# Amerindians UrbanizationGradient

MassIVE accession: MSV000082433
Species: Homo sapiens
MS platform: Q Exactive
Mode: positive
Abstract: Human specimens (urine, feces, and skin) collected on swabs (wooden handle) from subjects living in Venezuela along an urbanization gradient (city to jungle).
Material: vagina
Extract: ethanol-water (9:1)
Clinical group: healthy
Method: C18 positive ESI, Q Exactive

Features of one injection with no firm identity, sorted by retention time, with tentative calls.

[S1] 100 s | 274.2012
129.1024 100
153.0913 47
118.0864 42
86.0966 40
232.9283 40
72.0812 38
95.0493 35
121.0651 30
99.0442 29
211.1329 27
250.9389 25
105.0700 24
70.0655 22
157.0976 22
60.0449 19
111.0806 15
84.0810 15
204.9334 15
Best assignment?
Tentative composition C14H28NO4+. This scan alone may not settle the call. (p = 0.77)

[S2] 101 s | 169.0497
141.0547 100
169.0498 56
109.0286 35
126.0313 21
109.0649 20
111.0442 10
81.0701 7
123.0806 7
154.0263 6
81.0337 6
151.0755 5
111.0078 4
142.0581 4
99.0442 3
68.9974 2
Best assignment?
Neutral losses: CO to 141.0547, C2H4O2 to 109.0286. Likely formula C8H8O4 ([M+H]+, ion C8H9O4+). (p = 0.82).
Structure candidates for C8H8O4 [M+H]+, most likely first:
  2,6-Dimethoxyquinone, COC1=CC(=O)C=C(OC)C1=O, p=0.30
  2,5-Dimethoxy-1,4-benzoquinone, COC1=CC(=O)C(OC)=CC1=O, p=0.17
  4,5-dimethoxycyclohexa-3,5-diene-1,2-dione, COC1=CC(=O)C(=O)C=C1OC, p=0.09
  3,5-dimethoxycyclohexa-3,5-diene-1,2-dione, COC1=CC(=O)C(=O)C(OC)=C1, p=0.05
  other, p=0.39

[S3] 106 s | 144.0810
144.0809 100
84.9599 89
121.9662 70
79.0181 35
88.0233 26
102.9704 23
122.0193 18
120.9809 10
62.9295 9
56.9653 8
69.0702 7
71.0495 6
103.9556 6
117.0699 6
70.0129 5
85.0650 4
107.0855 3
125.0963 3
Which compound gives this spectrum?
Tentative composition C10H10N+. This scan alone may not settle the call. Some main peaks are unassigned, so the spectrum may be mixed.

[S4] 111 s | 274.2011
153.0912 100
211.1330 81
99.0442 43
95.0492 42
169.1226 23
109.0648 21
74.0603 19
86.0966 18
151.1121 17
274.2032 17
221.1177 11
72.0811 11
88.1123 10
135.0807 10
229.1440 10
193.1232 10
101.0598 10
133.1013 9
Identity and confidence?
Peaks explained: 211.1330 C12H19O3+, 169.1226 C10H17O2+, 135.0807 C9H11O+, 109.0648 C7H9O+, 99.0442 C5H7O2+, 95.0492 C6H7O+. Tentative composition C14H28NO4+. (p = 0.69)

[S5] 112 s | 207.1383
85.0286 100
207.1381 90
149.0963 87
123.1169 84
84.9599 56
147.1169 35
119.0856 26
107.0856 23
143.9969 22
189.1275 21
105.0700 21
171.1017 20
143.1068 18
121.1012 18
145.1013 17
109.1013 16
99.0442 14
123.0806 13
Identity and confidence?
Neutral losses: H2O to 189.1275, C2H4O2 to 147.1169. Fragment formulas: 149.0963 C10H13O+, 123.1169 C9H15+, 85.0286 C4H5O2+. Likely formula C13H18O2 ([M+H]+, ion C13H19O2+). (p = 0.87)

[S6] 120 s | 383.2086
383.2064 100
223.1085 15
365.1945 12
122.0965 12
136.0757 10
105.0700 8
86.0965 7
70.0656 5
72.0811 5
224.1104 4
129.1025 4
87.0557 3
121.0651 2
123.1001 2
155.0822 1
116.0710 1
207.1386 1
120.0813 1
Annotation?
Small ions: 122.0965 C8H12N+, 105.0700 C8H9+, 86.0965 C5H12N+. Often a marker: 86.0965 (leucine or isoleucine immonium); isomers are possible. Formula: undetermined. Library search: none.

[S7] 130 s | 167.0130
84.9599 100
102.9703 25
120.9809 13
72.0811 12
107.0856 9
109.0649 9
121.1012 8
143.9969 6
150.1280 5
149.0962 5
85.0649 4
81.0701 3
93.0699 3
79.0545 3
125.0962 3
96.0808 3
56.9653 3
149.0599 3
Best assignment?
Likely inorganic or metal-containing ion. (p = 0.80)

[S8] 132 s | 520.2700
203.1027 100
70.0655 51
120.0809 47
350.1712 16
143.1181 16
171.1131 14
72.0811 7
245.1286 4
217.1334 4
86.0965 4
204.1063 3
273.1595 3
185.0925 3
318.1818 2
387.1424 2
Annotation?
Small ions: 143.1181 C7H15N2O+, 120.0809 C8H10N+, 70.0655 C4H8N+. Often a marker: 120.0809 (phenylalanine immonium), 70.0655 (proline immonium); isomers are possible. Formula: undetermined. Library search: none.

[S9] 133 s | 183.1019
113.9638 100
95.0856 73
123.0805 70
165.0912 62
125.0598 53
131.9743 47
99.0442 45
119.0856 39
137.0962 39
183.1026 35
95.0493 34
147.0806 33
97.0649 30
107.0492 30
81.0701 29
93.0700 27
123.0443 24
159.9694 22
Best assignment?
Neutral losses: H2O to 165.0912, 2 H2O to 147.0806, CH2O2 to 137.0962, CH2O2 + H2O to 119.0856. Fragments: 165.0912 C10H13O2+, 137.0962 C9H13O+, 125.0598 C7H9O2+, 119.0856 C9H11+, 99.0442 C5H7O2+, 95.0856 C7H11+. Ion formula C10H15O3+; adduct and structure open. (p = 0.99)

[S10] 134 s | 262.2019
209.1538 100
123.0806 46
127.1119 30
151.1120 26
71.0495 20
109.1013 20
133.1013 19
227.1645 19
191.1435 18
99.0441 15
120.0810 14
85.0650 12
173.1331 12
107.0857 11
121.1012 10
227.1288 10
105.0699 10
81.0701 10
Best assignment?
Neutral losses: H2O + NH3 to 227.1645. Main product ions: 209.1538 C13H21O2+, 127.1119 C8H15O+. Likely formula C13H24O4 ([M+NH4]+, ion C13H28NO4+). (p = 0.89)

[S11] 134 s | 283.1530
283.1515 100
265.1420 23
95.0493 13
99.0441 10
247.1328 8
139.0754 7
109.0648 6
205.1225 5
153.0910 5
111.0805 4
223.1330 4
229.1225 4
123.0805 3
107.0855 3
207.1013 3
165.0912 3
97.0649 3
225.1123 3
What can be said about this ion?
Neutral losses: H2O to 265.1420, 2 H2O to 247.1328, 3 H2O to 229.1225, C2H4O2 to 223.1330. Small ions: 109.0648 C7H9O+, 99.0441 C5H7O2+, 95.0493 C6H7O+. Formula: undetermined. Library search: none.

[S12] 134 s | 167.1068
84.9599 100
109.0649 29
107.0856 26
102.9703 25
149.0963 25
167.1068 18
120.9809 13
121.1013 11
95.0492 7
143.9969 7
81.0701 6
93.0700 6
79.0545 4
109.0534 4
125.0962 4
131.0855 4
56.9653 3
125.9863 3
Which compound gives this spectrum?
Neutral losses: H2O to 149.0963, C2H4O2 to 107.0856. Peaks explained: 109.0649 C7H9O+, 107.0856 C8H11+. Likely formula C10H14O2 ([M+H]+, ion C10H15O2+).

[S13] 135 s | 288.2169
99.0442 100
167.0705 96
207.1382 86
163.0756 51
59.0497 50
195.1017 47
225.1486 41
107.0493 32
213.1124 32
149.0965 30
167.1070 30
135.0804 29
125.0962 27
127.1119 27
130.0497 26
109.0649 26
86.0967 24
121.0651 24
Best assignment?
Tentative composition C15H30NO4+. This scan alone may not settle the call. (p = 0.79)

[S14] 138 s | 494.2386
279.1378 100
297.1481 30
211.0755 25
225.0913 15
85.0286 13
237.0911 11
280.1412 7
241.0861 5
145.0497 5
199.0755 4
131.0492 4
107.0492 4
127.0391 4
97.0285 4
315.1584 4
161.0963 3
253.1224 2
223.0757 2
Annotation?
Assigned ions: 297.1481 C19H21O3+, 225.0913 C15H13O2+, 211.0755 C14H11O2+. Likely formula C25H32O9 ([M+NH4]+, ion C25H36NO9+). Some main peaks are unassigned, so the spectrum may be mixed.

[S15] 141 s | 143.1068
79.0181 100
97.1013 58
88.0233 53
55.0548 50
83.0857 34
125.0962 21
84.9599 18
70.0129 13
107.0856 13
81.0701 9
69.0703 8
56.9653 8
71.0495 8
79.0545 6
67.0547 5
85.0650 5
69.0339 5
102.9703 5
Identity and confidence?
Neutral losses: 2 H2O to 107.0856, CH2O2 to 97.1013, C2H4O2 to 83.0857. Assigned ions: 107.0856 C8H11+, 97.1013 C7H13+, 83.0857 C6H11+, 81.0701 C6H9+, 69.0703 C5H9+, 55.0548 C4H7+. Likely formula C8H14O2 ([M+H]+, ion C8H15O2+). Some main peaks are unassigned, so the spectrum may be mixed.
